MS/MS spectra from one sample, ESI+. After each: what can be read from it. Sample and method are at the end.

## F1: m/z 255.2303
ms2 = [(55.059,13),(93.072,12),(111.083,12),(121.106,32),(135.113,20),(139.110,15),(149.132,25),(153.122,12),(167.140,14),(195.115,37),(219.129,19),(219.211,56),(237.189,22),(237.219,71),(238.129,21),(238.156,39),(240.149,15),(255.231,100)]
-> Mass differences fit H2O to 237.219. RT = 50 s

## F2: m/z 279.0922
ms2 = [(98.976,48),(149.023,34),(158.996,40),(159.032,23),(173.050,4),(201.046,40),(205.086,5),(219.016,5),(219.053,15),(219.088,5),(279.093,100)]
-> The ion is C18H16OP+. Much of the strong signal is not assigned to this ion. RT = 50 s

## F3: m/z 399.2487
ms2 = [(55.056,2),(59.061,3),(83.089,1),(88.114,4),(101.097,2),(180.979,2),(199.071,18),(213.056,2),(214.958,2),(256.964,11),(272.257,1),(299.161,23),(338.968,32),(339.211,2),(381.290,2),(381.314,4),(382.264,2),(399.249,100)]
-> Best ion formula, uncertain: C18H40O7P+. RT = 51 s

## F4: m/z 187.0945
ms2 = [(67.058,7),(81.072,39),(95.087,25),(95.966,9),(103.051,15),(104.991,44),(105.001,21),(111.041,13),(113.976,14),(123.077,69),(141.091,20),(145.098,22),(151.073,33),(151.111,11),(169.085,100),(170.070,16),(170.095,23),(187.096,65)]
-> Mass differences fit H2O to 169.085, 2 H2O to 151.073. RT = 53 s

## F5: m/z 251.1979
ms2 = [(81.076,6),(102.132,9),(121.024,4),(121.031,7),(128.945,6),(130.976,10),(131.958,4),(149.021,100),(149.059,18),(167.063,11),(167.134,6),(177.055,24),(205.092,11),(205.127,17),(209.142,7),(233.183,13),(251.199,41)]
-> Best ion formula, uncertain: C16H27O2+. May be an in-source fragment. RT = 53 s

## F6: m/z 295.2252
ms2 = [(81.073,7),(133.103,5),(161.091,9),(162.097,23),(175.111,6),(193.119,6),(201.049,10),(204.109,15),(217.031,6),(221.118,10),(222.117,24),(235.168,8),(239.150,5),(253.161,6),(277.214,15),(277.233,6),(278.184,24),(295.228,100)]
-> Mass differences fit H2O to 277.214. RT = 54 s

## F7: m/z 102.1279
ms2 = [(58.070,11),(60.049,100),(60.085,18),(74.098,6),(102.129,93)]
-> Best ion formula, uncertain: C6H16N+. RT = 55 s

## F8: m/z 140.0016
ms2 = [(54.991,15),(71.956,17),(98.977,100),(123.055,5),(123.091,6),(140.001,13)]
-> Reads as inorganic or metal-containing ion. (p = 0.80). RT = 55 s

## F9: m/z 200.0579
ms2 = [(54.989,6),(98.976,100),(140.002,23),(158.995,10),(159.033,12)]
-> Probably not a sample metabolite as such: calcium adduct ion, CaC7H14NO3+. (p = 0.58). RT = 55 s

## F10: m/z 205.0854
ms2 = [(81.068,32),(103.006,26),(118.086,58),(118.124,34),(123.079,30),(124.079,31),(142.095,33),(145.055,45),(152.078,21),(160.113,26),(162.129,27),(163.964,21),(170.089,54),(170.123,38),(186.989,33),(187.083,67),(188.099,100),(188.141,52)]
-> Best ion formula, uncertain: C12H13O3+. A better scan would help confirm this. Much of the strong signal is not assigned to this ion. RT = 55 s

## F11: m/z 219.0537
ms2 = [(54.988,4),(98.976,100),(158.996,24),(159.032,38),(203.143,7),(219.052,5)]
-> Reads as metal adduct ion. (p = 0.60). RT = 56 s

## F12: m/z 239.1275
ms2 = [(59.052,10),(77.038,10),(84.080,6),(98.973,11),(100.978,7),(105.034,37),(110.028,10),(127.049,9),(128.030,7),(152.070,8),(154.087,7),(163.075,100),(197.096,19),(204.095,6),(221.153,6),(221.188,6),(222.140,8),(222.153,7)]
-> Tentative formulas, best first: C13H19O4+ 0.56. The first would be C13H18O4 as [M+H]+. Under C13H19O4+: assigned ions: 163.075 C10H11O2+, 105.034 C7H5O+, 77.038 C6H5+. RT = 58 s

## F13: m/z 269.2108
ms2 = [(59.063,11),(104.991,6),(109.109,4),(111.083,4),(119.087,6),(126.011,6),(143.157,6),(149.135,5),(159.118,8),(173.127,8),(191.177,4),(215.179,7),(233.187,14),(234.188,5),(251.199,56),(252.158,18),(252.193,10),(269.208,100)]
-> Mass differences fit H2O to 251.199, 3 H2O to 215.179. RT = 58 s

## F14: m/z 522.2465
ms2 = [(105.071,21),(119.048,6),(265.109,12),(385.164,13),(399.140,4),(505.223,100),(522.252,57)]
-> Small ions: 105.071 C8H9+. Tentative formulas, best first: C30H36NO7+ 0.50. RT = 59 s

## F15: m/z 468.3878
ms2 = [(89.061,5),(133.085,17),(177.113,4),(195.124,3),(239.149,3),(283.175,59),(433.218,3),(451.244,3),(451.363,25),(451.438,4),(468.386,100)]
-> Tentatively Hexaethylene glycol monododecyl ether, CCCCCCCCCCCCOCCOCCOCCOCCOCCOCCO or a related isomer (C24H50O7, [M+NH4]+). Class: Organooxygen compounds. (p = 0.51). RT = 62 s.
Structure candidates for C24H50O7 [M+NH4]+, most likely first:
  43% Hexaethylene glycol monododecyl ether, CCCCCCCCCCCCOCCOCCOCCOCCOCCOCCO
  4% CCCCCCCCCCC(C)OCCOCCOCCOCCOCCOCCO (in silico)
  3% CCCCCCCC(CCCC)OCCOCCOCCOCCOCCOCCO
  50% other
Peak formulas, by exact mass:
  468.386 C24H54NO7+ (precursor)
  451.363 C24H51O7+ (loss of NH3)
  283.175 C12H27O7+
  239.149 C10H23O6+

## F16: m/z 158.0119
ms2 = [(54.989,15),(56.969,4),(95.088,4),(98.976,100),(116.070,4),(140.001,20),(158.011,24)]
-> Reads as inorganic or metal-containing ion. (p = 0.80). RT = 63 s

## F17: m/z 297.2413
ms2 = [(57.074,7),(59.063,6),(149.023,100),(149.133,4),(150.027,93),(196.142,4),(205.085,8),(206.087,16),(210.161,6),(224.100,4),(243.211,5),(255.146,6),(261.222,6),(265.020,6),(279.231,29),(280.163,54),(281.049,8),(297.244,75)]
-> Best ion formula, uncertain: C18H33O3+. A better scan would help confirm this. RT = 64 s

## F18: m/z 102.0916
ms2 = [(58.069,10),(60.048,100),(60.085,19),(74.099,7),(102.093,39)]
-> Best ion formula, uncertain: C5H12NO+. RT = 65 s

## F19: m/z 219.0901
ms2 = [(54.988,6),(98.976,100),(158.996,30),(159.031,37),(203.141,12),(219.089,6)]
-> Reads as metal adduct ion. (p = 0.71). RT = 66 s

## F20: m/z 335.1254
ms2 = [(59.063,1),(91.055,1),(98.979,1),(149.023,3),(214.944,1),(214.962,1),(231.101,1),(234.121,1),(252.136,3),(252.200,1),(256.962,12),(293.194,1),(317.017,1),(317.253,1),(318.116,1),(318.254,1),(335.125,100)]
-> The ion is C19H20NaO4+. This ion alone may not settle the call. RT = 67 s

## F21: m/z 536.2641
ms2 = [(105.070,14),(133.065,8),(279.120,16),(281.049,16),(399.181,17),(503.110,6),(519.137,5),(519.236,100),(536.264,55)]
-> Mass differences fit NH3 to 519.236. Small ions: 105.070 C8H9+. Tentative formulas, best first: C26H43NNaO7S+ 0.21. RT = 70 s

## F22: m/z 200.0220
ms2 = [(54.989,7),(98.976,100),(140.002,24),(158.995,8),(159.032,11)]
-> Probably not a sample metabolite as such: calcium adduct ion, CaC6H10NO4+. (p = 0.80). RT = 71 s

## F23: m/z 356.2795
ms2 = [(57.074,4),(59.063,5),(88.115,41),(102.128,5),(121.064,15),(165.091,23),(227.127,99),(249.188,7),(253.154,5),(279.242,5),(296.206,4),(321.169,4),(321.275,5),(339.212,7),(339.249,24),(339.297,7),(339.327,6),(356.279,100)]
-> Best ion formula, uncertain: C20H38NO4+. A better scan would help confirm this. (p = 0.90). RT = 71 s.
Peak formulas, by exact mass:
  356.279 C20H38NO4+ (precursor)
  227.127 C12H19O4+
  165.091 C10H13O2+
  121.064 C8H9O+
  102.128 C6H16N+

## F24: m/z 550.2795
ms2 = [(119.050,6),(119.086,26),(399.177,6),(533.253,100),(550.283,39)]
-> Best ion formula, uncertain: C32H40NO7+. (p = 0.58). RT = 75 s.
Peak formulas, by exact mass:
  550.283 C32H40NO7+ (precursor)
  533.253 C32H37O7+ (loss of NH3)
  399.177 C23H27O6+
  119.086 C9H11+
  119.050 C8H7O+

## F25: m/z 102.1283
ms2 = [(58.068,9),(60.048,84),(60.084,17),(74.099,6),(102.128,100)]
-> Best ion formula, uncertain: C6H16N+. RT = 75 s

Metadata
Run type: standard
Material: standard lipid mix
Project: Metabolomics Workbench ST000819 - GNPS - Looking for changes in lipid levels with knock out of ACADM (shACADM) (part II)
